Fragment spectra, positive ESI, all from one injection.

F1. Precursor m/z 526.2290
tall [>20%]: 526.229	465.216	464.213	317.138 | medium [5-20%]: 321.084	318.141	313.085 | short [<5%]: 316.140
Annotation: Ion formula C25H36NO11+; adduct and structure open. A better scan would help confirm this.

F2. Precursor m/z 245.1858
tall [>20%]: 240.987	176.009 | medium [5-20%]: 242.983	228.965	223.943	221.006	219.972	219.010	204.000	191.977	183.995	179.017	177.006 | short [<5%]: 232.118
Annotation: Ion formula probably C12H25N2O3+. A better scan would help confirm this. Much of the strong signal is not assigned to this ion.

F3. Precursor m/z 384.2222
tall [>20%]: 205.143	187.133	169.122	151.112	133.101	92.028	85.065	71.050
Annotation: Ion C16H34NO9+, likely [M+NH4]+ of C16H30O9; structure open. Estimated probability 0.87.
Peak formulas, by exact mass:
- 205.143: C10H21O4+
- 187.133: C10H19O3+
- 169.122: C10H17O2+
- 151.112: C10H15O+
- 133.101: C10H13+
- 85.065: C5H9O+
- 71.050: C4H7O+

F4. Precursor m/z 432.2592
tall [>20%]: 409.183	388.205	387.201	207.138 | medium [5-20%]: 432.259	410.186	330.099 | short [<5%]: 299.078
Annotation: Precursor loses C2H7N to 387.201. Ranked ion formulas (unconfirmed): C21H38NO8+ (score 0.25, explains 45%). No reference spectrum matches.

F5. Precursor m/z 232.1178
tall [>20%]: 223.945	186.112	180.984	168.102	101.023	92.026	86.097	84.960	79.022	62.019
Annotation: Ion C10H18NO5+, likely [M+H]+ of C10H17NO5; structure open. Class: Carboxylic acids and derivatives. Estimated probability 0.89.
Peak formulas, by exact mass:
- 186.112: C9H16NO3+ loss of CH2O2
- 168.102: C9H14NO2+ loss of CH2O2 + H2O
- 101.023: C4H5O3+
- 92.026: C6H4O+•
- 86.097: C5H12N+
Chance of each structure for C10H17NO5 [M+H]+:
- N-succinyl-leucine, CC(C)CC(NC(=O)CCC(=O)O)C(=O)O, p=0.34
- 2-(3-carboxypropanoylamino)-3-methylpentanoic acid, CCC(C)C(NC(=O)CCC(=O)O)C(=O)O, p=0.29
- none of these, p=0.37

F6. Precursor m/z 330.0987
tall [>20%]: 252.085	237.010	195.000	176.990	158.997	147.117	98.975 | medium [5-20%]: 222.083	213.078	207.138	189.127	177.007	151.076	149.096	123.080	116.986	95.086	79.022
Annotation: Fragments with one fitting formula: 151.076 C9H11O2+, 149.096 C10H13O+, 147.117 C11H15+, 123.080 C8H11O+, 95.086 C7H11+. Formula: undetermined. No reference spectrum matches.

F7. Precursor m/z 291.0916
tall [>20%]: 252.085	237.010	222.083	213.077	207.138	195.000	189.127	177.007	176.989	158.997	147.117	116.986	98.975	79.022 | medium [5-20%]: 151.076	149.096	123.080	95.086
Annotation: Fragments with one fitting formula: 151.076 C9H11O2+, 149.096 C10H13O+, 147.117 C11H15+, 95.086 C7H11+. Formula: undetermined. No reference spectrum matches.

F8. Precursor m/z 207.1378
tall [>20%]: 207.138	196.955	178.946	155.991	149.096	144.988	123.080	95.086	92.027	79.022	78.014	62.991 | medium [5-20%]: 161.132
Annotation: Ion formula C13H19O2+; adduct and structure open. A better scan would help confirm this. Much of the strong signal is not assigned to this ion.

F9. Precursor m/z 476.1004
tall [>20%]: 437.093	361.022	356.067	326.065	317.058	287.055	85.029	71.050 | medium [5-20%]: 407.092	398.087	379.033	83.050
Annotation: Fragments with one fitting formula: 85.029 C4H5O2+, 83.050 C5H7O+. Formula: undetermined. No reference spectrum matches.

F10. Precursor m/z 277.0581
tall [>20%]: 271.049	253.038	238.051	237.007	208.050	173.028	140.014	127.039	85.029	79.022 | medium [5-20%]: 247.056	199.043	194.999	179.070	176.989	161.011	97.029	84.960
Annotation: Fragments with one fitting formula: 127.039 C6H7O3+, 97.029 C5H5O2+, 85.029 C4H5O2+. Formula: undetermined. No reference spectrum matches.

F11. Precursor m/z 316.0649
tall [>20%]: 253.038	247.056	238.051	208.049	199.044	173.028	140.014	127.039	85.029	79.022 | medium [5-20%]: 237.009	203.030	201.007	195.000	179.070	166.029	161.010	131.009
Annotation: Probably not a sample metabolite as such: calcium adduct ion, CaC12H20O5S+. Estimated probability 0.57.

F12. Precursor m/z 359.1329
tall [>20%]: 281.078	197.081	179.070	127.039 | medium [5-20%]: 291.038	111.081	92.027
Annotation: Tentatively sweroside, C=CC1C(OC2OC(CO)C(O)C(O)C2O)OC=C2C(=O)OCCC21 or a related isomer (C16H22O9, [M+H]+). Estimated probability 0.58.
Peak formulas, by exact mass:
- 197.081: C10H13O4+
- 179.070: C10H11O3+
- 127.039: C6H7O3+
- 111.081: C7H11O+
- 92.027: C6H4O+•
Chance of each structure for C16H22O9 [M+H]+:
- sweroside, C=CC1C(OC2OC(CO)C(O)C(O)C2O)OC=C2C(=O)OCCC21, p=0.58
- C=CC1CCOC(OC2OC(CO)C(O)C(O)C2O)C2=COC(=O)C21, p=0.08
- C=CC1C2OC3OC(CO)C(O)C(O)C3OC(O2)C2C(=O)OCCC12 (in silico), p=0.04
- none of these, p=0.30

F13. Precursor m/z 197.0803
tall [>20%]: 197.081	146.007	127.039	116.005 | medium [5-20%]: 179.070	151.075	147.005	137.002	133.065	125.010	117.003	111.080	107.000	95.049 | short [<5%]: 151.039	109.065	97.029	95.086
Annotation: Ion formula probably C10H13O4+. Much of the strong signal is not assigned to this ion.

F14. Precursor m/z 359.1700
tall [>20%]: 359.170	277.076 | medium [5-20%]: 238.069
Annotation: Ion formula C17H27O8+; adduct and structure open. A better scan would help confirm this.

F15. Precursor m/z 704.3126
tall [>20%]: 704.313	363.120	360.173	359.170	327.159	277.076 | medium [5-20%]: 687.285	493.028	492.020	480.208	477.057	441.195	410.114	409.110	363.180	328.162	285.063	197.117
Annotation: Ion C32H50NO16+, likely [M+NH4]+ of C32H46O16; structure open. Class: Lignan glycosides. A better scan would help confirm this. Estimated probability 0.93.
Peak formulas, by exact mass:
- 704.313: precursor
- 687.285: C32H47O16+ loss of NH3
- 480.208: C20H34NO12+
- 410.114: C11H24NO15+
- 363.180: C20H27O6+
- 359.170: C17H27O8+
- 327.159: C20H23O4+
- 285.063: C15H11NO5+•
- 277.076: C7H17O11+
- 197.117: C11H17O3+
Chance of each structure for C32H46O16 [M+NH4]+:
- Secoisolariciresinol diglucoside, COc1cc(CC(COC2OC(CO)C(O)C(O)C2O)C(COC2OC(CO)C(O)C(O)C2O)Cc2ccc(O)c(OC)c2)ccc1O, p=0.30
- COc1cc(CC(C)(OC2OC(CO)C(O)C(O)C2O)C(C)(Cc2ccc(O)c(OC)c2)OC2OC(CO)C(O)C(O)C2O)ccc1O, p=0.05
- none of these, p=0.65

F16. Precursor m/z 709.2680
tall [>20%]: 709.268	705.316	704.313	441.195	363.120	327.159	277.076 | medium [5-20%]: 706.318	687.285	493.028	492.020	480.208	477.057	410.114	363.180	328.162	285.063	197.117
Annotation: Ion formula C32H46NaO16+; adduct and structure open. This ion alone may not settle the call.

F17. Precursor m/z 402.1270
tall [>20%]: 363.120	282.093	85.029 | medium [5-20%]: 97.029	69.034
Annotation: Fragments with one fitting formula: 97.029 C5H5O2+, 85.029 C4H5O2+. Formula: undetermined. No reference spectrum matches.

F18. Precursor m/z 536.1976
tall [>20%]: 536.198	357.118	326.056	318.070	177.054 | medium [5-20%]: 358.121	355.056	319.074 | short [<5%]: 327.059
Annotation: Ion formula C22H34NO14+; adduct and structure open. A better scan would help confirm this. Estimated probability 0.97.
Peak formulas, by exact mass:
- 536.198: precursor
- 357.118: C16H21O9+
- 326.056: C6H16NO14+
- 177.054: C10H9O3+

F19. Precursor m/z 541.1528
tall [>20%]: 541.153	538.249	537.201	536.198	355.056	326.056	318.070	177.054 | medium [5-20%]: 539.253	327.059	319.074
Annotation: Ion formula C22H30NaO14+; adduct and structure open. This ion alone may not settle the call. Much of the strong signal is not assigned to this ion.

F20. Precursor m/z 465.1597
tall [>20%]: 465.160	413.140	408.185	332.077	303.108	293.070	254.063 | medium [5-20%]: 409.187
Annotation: Ion formula C19H29O13+; adduct and structure open. A better scan would help confirm this.

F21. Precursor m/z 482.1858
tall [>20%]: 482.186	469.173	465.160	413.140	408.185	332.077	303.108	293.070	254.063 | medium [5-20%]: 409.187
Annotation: Ion formula C19H32NO13+; adduct and structure open. Class: Prenol lipids. A better scan would help confirm this. Estimated probability 0.93.
Peak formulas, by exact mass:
- 482.186: precursor
- 465.160: C19H29O13+ loss of NH3
- 408.185: C17H30NO10+ loss of C2H2O3
- 303.108: C13H19O8+

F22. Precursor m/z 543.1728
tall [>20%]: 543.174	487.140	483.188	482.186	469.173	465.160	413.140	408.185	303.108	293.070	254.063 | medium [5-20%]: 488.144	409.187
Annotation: Precursor loses C2H2O3 to 469.173. Ranked ion formulas (unconfirmed): C26H31N4O5S2+ (score 0.12, explains 92%). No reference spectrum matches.

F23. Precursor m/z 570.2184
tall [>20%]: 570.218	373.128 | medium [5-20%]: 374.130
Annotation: Ion C26H36NO13+, likely [M+NH4]+ of C26H32O13; structure open. A better scan would help confirm this. Estimated probability 0.93.
Peak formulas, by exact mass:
- 570.218: precursor
- 373.128: C20H21O7+
Chance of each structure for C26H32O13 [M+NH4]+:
- COc1cc(C=CC(=O)O)ccc1OC(CO)C(O)c1ccc(OC2OC(CO)C(O)C(O)C2O)c(OC)c1, p=0.08
- COc1cc(C(OC2OC(CO)C(O)C(O)C2O)C(CO)Oc2ccc(C=CC(=O)O)cc2OC)ccc1O (in silico), p=0.04
- none of these, p=0.88

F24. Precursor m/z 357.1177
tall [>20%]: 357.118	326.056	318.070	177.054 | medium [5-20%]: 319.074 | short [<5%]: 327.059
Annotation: Ion formula C16H21O9+; adduct and structure open. A better scan would help confirm this.

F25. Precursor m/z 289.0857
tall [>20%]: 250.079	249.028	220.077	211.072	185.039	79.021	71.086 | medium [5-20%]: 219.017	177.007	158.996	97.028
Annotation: Fragments with one fitting formula: 97.028 C5H5O2+, 71.086 C5H11+. Formula: undetermined. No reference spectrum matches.
